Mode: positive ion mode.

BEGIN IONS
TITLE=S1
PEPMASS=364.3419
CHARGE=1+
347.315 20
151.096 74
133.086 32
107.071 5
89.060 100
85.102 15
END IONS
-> Tentatively 2-[2-(2-tetradecoxyethoxy)ethoxy]ethanol, CCCCCCCCCCCCCCOCCOCCOCCO or a related isomer (C20H42O4, [M+NH4]+). (p = 0.61). Retention time: 11.3 min.
Peak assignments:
  85.102 = C6H13+
  107.071 = C4H11O3+
  151.096 = C6H15O4+
  347.315 = C20H43O4+ (NH3 lost)
Chance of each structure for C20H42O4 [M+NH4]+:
  0.61 2-[2-(2-tetradecoxyethoxy)ethoxy]ethanol, CCCCCCCCCCCCCCOCCOCCOCCO
  0.39 other

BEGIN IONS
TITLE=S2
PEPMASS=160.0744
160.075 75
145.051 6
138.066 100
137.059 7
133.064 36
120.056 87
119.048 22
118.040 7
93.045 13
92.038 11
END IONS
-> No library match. No confident formula. Precursor loses HCN to 133.064. By mass alone: 145.051 C7H5N4+, 120.056 C6H6N3+, 118.040 C6H4N3+, 93.045 C5H5N2+. Retention time: 12.8 min.

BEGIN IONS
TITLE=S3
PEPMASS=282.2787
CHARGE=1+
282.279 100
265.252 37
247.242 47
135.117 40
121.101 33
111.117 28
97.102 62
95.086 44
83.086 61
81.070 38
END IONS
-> A weak lead: FA 18:1 amide, C18H35NO, [M+H]+. (p = 0.64). Retention time: 11.1 min.
Peak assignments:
  81.070 = C6H9+
  83.086 = C6H11+
  95.086 = C7H11+
  97.102 = C7H13+
  111.117 = C8H15+
  121.101 = C9H13+
  135.117 = C10H15+
  247.242 = C18H31+ (H2O + NH3 lost)
  265.252 = C18H33O+ (NH3 lost)
  282.279 = C18H36NO+ precursor

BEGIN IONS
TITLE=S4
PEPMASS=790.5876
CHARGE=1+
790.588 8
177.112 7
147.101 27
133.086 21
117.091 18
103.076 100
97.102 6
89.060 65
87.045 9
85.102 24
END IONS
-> Tentatively CCCCCCCCCCCCCOCCOCCOCCOCCOCCOCCOCCOCCOCCOCCOCCOCCOCCO or a related isomer (C39H80O14, [M+NH4]+). Class: Organooxygen compounds. (p = 0.50). Retention time: 10.9 min.
Peak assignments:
  85.102 = C6H13+
  87.045 = C4H7O2+
  89.060 = C4H9O2+
  97.102 = C7H13+
  103.076 = C5H11O2+
  117.091 = C6H13O2+
  133.086 = C6H13O3+
  147.101 = C7H15O3+
  177.112 = C8H17O4+
  790.588 = C39H84NO14+ precursor
Chance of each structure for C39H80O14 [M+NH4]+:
  0.10 CCCCCCCCCCCCCOCCOCCOCCOCCOCCOCCOCCOCCOCCOCCOCCOCCOCCO
  0.90 other

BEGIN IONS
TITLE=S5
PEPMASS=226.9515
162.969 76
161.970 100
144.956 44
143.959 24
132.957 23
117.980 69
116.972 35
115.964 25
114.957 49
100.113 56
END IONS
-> Reads as inorganic or metal-containing ion. (p = 0.80). Retention time: 13.1 min.

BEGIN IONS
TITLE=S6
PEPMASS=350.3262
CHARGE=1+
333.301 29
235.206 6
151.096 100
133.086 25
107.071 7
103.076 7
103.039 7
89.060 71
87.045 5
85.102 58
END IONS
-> Tentatively 2-[2-(2-tridecoxyethoxy)ethoxy]ethanol, CCCCCCCCCCCCCOCCOCCOCCO or a related isomer (C19H40O4, [M+NH4]+). Class: Organooxygen compounds. (p = 0.56). Retention time: 10.7 min.
Peak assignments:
  85.102 = C6H13+
  87.045 = C4H7O2+
  103.039 = C4H7O3+
  103.076 = C5H11O2+
  107.071 = C4H11O3+
  151.096 = C6H15O4+
  333.301 = C19H41O4+ (NH3 lost)
Chance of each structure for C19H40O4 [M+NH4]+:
  0.56 2-[2-(2-tridecoxyethoxy)ethoxy]ethanol, CCCCCCCCCCCCCOCCOCCOCCO
  0.44 other

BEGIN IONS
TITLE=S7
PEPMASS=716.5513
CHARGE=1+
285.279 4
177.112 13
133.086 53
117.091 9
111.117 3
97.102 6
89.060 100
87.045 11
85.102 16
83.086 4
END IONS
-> Tentatively CCCCCCCCCCCCCCOCCOCCOCCOCCOCCOCCOCCOCCOCCOCCOCCO or a related isomer (C36H74O12, [M+NH4]+). (p = 0.69). Retention time: 11.2 min.
Peak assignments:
  83.086 = C6H11+
  85.102 = C6H13+
  87.045 = C4H7O2+
  89.060 = C4H9O2+
  97.102 = C7H13+
  117.091 = C6H13O2+
  133.086 = C6H13O3+
  177.112 = C8H17O4+
Chance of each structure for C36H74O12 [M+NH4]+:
  0.69 CCCCCCCCCCCCCCOCCOCCOCCOCCOCCOCCOCCOCCOCCOCCOCCO
  0.31 other

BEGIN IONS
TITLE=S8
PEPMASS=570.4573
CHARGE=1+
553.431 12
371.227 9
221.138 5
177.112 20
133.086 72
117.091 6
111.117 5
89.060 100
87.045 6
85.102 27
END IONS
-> C29H64NO9+; most likely C29H60O9 as [M+NH4]+. No structure assigned. (p = 0.98). Retention time: 10.8 min.
Peak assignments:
  85.102 = C6H13+
  87.045 = C4H7O2+
  89.060 = C4H9O2+
  111.117 = C8H15+
  117.091 = C6H13O2+
  133.086 = C6H13O3+
  177.112 = C8H17O4+
  221.138 = C10H21O5+
  371.227 = C16H35O9+
  553.431 = C29H61O9+ (NH3 lost)
Chance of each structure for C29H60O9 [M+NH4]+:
  0.24 CCCCCCCCCCCCCOCCOCCOCCOCCOCCOCCOCCOCCO
  0.04 CCCCCCCCCCCCOCCOCCOCCOCCOCCOCCOCCOCCOC
  0.03 CC(C)CCCCCCCCCCOCCOCCOCCOCCOCCOCCOCCOCCO
  0.69 other

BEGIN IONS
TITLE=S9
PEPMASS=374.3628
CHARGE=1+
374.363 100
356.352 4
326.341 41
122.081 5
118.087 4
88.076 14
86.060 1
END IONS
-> Tentatively N,N-bis(2-hydroxyethyl)octadecan-1-amine oxide, CCCCCCCCCCCCCCCCCC[N+]([O-])(CCO)CCO or a related isomer (C22H47NO3, [M+H]+). (p = 0.57). Retention time: 11.9 min.
Peak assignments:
  88.076 = C4H10NO+
  118.087 = C5H12NO2+
  122.081 = C4H12NO3+
  326.341 = C21H44NO+ (CH4O2 lost)
  356.352 = C22H46NO2+ (H2O lost)
  374.363 = C22H48NO3+ precursor
Chance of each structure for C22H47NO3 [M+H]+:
  0.57 N,N-bis(2-hydroxyethyl)octadecan-1-amine oxide, CCCCCCCCCCCCCCCCCC[N+]([O-])(CCO)CCO
  0.43 other

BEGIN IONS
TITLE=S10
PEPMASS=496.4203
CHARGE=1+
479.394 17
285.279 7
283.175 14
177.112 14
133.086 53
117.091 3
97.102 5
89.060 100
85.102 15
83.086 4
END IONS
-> Tentatively 3,6,9,12,15,18-Hexaoxadotriacontan-1-ol, CCCCCCCCCCCCCCOCCOCCOCCOCCOCCOCCO or a related isomer (C26H54O7, [M+NH4]+). Class: Organooxygen compounds. (p = 0.59). Retention time: 11.2 min.
Peak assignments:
  85.102 = C6H13+
  97.102 = C7H13+
  283.175 = C12H27O7+
  479.394 = C26H55O7+ (NH3 lost)
Chance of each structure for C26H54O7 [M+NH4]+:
  0.59 3,6,9,12,15,18-Hexaoxadotriacontan-1-ol, CCCCCCCCCCCCCCOCCOCCOCCOCCOCCOCCO
  0.41 other

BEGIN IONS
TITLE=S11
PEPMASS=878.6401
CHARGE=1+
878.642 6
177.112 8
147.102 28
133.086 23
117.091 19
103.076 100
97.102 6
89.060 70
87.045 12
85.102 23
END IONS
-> C43H92NO16+; most likely C43H88O16 as [M+NH4]+. No structure assigned. Class: Organooxygen compounds. (p = 0.86). Retention time: 10.9 min.
Peak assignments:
  85.102 = C6H13+
  87.045 = C4H7O2+
  89.060 = C4H9O2+
  97.102 = C7H13+
  103.076 = C5H11O2+
  117.091 = C6H13O2+
  133.086 = C6H13O3+
  147.102 = C7H15O3+
  177.112 = C8H17O4+
  878.642 = C43H92NO16+ precursor
Chance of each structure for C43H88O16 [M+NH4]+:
  0.10 CCCCCCCCCCCCOCCOCCOCCOCCOCCOCCOCCOCCOCCOCCOCCOCCOCCOCCOCCOC (in silico)
  0.04 CCCCCCCCCCCCCOCCOCCOCCOCCOCCOCCOCCOCCOCCOCCOCCOCCOCCOCCOCCO
  0.86 other

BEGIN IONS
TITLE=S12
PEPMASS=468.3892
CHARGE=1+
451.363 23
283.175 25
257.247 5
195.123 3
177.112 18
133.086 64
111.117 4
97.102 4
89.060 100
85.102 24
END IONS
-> C24H54NO7+; most likely C24H50O7 as [M+NH4]+. No structure assigned. (p = 0.82). Retention time: 10.7 min.
Peak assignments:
  85.102 = C6H13+
  97.102 = C7H13+
  257.247 = C16H33O2+
  283.175 = C12H27O7+
  451.363 = C24H51O7+ (NH3 lost)
Chance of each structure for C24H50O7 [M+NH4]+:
  0.38 Hexaethylene glycol monododecyl ether, CCCCCCCCCCCCOCCOCCOCCOCCOCCOCCO
  0.05 CCCCCCCCCCC(C)OCCOCCOCCOCCOCCOCCO (in silico)
  0.57 other

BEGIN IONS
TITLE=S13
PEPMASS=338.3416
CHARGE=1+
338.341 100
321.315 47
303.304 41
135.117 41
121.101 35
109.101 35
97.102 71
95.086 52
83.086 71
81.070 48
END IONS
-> C22H44NO+; most likely C22H43NO as [M+H]+. No structure assigned. (p = 0.98). Retention time: 12.3 min.
Peak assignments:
  81.070 = C6H9+
  83.086 = C6H11+
  95.086 = C7H11+
  97.102 = C7H13+
  109.101 = C8H13+
  121.101 = C9H13+
  135.117 = C10H15+
  321.315 = C22H41O+ (NH3 lost)
  338.341 = C22H44NO+ precursor

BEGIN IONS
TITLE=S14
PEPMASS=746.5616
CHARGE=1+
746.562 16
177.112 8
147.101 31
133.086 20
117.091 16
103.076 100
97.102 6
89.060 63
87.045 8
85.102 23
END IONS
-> Tentatively CCCCCCCCCCCCOCCOCCOCCOCCOCCOCCOCCOCCOCCOCCOCCOCCOC or a related isomer (C37H76O13, [M+NH4]+). (p = 0.63). Retention time: 11.0 min.
Peak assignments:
  85.102 = C6H13+
  87.045 = C4H7O2+
  89.060 = C4H9O2+
  97.102 = C7H13+
  103.076 = C5H11O2+
  117.091 = C6H13O2+
  133.086 = C6H13O3+
  147.101 = C7H15O3+
  177.112 = C8H17O4+
  746.562 = C37H80NO13+ precursor
Chance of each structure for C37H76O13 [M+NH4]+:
  0.63 CCCCCCCCCCCCOCCOCCOCCOCCOCCOCCOCCOCCOCCOCCOCCOCCOC
  0.37 other

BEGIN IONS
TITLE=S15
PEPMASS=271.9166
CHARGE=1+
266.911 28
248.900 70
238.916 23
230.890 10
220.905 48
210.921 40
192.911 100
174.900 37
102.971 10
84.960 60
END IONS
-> Reads as inorganic or metal-containing ion. (p = 0.80). Retention time: 13.1 min.

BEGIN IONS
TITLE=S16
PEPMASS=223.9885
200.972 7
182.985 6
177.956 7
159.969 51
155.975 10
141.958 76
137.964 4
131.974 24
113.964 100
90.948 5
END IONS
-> Reads as inorganic or metal-containing ion. (p = 0.80). Retention time: 13.1 min.

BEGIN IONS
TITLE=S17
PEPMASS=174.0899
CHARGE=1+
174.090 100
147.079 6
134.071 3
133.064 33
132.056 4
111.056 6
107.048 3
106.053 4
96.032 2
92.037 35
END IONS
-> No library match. No confident formula. Precursor loses HCN to 147.079. By mass alone: 134.071 C7H8N3+, 132.056 C7H6N3+. Retention time: 11.7 min.

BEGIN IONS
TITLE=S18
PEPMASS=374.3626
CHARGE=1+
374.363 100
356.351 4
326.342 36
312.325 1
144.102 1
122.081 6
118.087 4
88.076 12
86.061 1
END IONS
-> Tentatively N,N-bis(2-hydroxyethyl)octadecan-1-amine oxide, CCCCCCCCCCCCCCCCCC[N+]([O-])(CCO)CCO or a related isomer (C22H47NO3, [M+H]+). (p = 0.65). Retention time: 11.6 min.
Peak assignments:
  88.076 = C4H10NO+
  118.087 = C5H12NO2+
  122.081 = C4H12NO3+
  326.342 = C21H44NO+ (CH4O2 lost)
  374.363 = C22H48NO3+ precursor
Chance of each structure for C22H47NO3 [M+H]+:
  0.65 N,N-bis(2-hydroxyethyl)octadecan-1-amine oxide, CCCCCCCCCCCCCCCCCC[N+]([O-])(CCO)CCO
  0.35 other

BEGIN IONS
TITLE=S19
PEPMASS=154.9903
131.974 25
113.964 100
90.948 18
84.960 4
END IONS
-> Reads as inorganic or metal-containing ion. (p = 0.80). Retention time: 13.1 min.

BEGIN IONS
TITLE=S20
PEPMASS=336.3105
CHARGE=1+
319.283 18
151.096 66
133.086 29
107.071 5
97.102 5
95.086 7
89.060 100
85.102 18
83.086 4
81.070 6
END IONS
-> Likely Triethylene Glycol Monododecyl Ether, CCCCCCCCCCCCOCCOCCOCCO or a close isomer (C18H38O4, [M+NH4]+). Class: Organooxygen compounds. (p = 0.72). Retention time: 10.8 min.
Peak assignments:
  81.070 = C6H9+
  83.086 = C6H11+
  85.102 = C6H13+
  95.086 = C7H11+
  97.102 = C7H13+
  107.071 = C4H11O3+
  151.096 = C6H15O4+
Chance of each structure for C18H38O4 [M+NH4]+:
  0.72 Triethylene Glycol Monododecyl Ether, CCCCCCCCCCCCOCCOCCOCCO
  0.06 2-[2-[2-(10-methylundecoxy)ethoxy]ethoxy]ethanol, CC(C)CCCCCCCCCOCCOCCOCCO
  0.05 2-[2-[2-(3-methylundecoxy)ethoxy]ethoxy]ethanol, CCCCCCCCC(C)CCOCCOCCOCCO
  0.04 2-[2-[2-(9-methylundecoxy)ethoxy]ethoxy]ethanol, CCC(C)CCCCCCCCOCCOCCOCCO
  0.03 2-[2-[2-(5-methylundecoxy)ethoxy]ethoxy]ethanol, CCCCCCC(C)CCCCOCCOCCOCCO
  0.10 other

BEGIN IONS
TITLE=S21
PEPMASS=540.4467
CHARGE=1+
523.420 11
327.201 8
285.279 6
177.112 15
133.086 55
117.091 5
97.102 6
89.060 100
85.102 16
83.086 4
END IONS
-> Tentatively CCCCCCCCCCCCCCOCCOCCOCCOCCOCCOCCOCCO or a related isomer (C28H58O8, [M+NH4]+). Class: Organooxygen compounds. (p = 0.53). Retention time: 11.2 min.
Peak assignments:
  83.086 = C6H11+
  85.102 = C6H13+
  97.102 = C7H13+
  117.091 = C6H13O2+
  285.279 = C18H37O2+
  327.201 = C14H31O8+
  523.420 = C28H59O8+ (NH3 lost)
Chance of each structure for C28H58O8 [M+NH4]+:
  0.53 CCCCCCCCCCCCCCOCCOCCOCCOCCOCCOCCOCCO
  0.47 other

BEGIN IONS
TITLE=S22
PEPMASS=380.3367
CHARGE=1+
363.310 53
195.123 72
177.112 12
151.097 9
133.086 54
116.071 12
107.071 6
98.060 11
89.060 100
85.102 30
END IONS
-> Likely 3,6,9,12-Tetraoxatetracosan-1-ol, CCCCCCCCCCCCOCCOCCOCCOCCO or a close isomer (C20H42O5, [M+NH4]+). (p = 0.83). Retention time: 10.8 min.
Peak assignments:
  85.102 = C6H13+
  107.071 = C4H11O3+
  151.097 = C6H15O4+
  195.123 = C8H19O5+
  363.310 = C20H43O5+ (NH3 lost)
Chance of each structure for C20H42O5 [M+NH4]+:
  0.83 3,6,9,12-Tetraoxatetracosan-1-ol, CCCCCCCCCCCCOCCOCCOCCOCCO
  0.06 2-[2-[2-[2-(3-methylundecoxy)ethoxy]ethoxy]ethoxy]ethanol, CCCCCCCCC(C)CCOCCOCCOCCOCCO
  0.11 other

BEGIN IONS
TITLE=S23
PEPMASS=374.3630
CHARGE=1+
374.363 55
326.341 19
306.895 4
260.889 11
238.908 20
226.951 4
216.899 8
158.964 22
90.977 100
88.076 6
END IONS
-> Ion formula C22H48NO3+; adduct and structure open. A better scan would help confirm this. Some main peaks are unassigned, so the spectrum may be mixed. Retention time: 13.1 min.

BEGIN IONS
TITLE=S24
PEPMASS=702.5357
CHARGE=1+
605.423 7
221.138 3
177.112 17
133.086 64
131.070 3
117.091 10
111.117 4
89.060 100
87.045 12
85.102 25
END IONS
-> C35H76NO12+; most likely C35H72O12 as [M+NH4]+. No structure assigned. Class: Organooxygen compounds. (p = 0.80). Retention time: 10.7 min.
Peak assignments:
  85.102 = C6H13+
  87.045 = C4H7O2+
  89.060 = C4H9O2+
  117.091 = C6H13O2+
  133.086 = C6H13O3+
  177.112 = C8H17O4+
Chance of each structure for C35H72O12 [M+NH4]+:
  0.47 CCCCCCCCCCCCCOCCOCCOCCOCCOCCOCCOCCOCCOCCOCCOCCO
  0.04 CC(C)CCCCCCCCCCOCCOCCOCCOCCOCCOCCOCCOCCOCCOCCOCCO
  0.49 other

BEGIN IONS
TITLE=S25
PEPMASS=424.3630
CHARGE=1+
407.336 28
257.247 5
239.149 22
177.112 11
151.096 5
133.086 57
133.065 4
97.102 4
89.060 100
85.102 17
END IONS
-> Likely Laureth-5, CCCCCCCCCCCCOCCOCCOCCOCCOCCO or a close isomer (C22H46O6, [M+NH4]+). (p = 0.82). Retention time: 10.9 min.
Peak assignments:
  85.102 = C6H13+
  133.065 = C9H9O+
  151.096 = C6H15O4+
  239.149 = C10H23O6+
  407.336 = C22H47O6+ (NH3 lost)
Chance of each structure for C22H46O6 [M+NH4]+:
  0.82 Laureth-5, CCCCCCCCCCCCOCCOCCOCCOCCOCCO
  0.18 other

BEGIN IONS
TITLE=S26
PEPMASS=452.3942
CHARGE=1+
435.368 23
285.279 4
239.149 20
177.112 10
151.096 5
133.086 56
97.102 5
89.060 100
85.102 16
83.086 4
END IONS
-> Tentatively CCCCCCCCCCCCCCOCCOCCOCCOCCOCCO or a related isomer (C24H50O6, [M+NH4]+). Class: Organooxygen compounds. (p = 0.56). Retention time: 11.2 min.
Peak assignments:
  85.102 = C6H13+
  97.102 = C7H13+
  151.096 = C6H15O4+
  239.149 = C10H23O6+
  435.368 = C24H51O6+ (NH3 lost)
Chance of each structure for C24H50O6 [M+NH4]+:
  0.56 CCCCCCCCCCCCCCOCCOCCOCCOCCOCCO
  0.44 other

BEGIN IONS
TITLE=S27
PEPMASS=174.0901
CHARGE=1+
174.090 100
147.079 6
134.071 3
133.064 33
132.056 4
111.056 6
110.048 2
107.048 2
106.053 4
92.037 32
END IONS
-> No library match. No confident formula. Precursor loses HCN to 147.079. By mass alone: 134.071 C7H8N3+, 132.056 C7H6N3+. Retention time: 12.6 min.

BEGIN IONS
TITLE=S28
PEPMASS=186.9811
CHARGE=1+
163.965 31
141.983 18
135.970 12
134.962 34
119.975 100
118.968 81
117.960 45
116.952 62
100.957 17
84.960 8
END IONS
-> Reads as inorganic or metal-containing ion. (p = 0.80). Retention time: 13.1 min.

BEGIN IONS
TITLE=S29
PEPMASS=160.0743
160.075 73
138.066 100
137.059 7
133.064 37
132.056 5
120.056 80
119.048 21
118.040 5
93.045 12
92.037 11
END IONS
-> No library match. No confident formula. Precursor loses HCN to 133.064. By mass alone: 120.056 C6H6N3+, 118.040 C6H4N3+, 93.045 C5H5N2+. Retention time: 12.0 min.

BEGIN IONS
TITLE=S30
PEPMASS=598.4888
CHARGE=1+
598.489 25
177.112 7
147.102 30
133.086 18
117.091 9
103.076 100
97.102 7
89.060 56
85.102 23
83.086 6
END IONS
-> Tentatively CCCCCCCCCCCCCCOCCOCCOCCOCCOCCOCCOCCOCCOC or a related isomer (C31H64O9, [M+NH4]+). (p = 0.64). Retention time: 11.5 min.
Peak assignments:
  83.086 = C6H11+
  85.102 = C6H13+
  97.102 = C7H13+
  103.076 = C5H11O2+
  117.091 = C6H13O2+
  147.102 = C7H15O3+
  598.489 = C31H68NO9+ precursor
Chance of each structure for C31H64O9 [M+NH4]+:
  0.64 CCCCCCCCCCCCCCOCCOCCOCCOCCOCCOCCOCCOCCOC
  0.36 other

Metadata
Source given for the study: environmental samples
Acquired on: Q Exactive
Preparation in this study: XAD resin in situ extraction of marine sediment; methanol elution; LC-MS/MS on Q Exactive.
Run details: extract: XAD resin in situ extraction; material: marine sediment
Project: LC-MS/MS of XAD in situ extraction of marine sediment
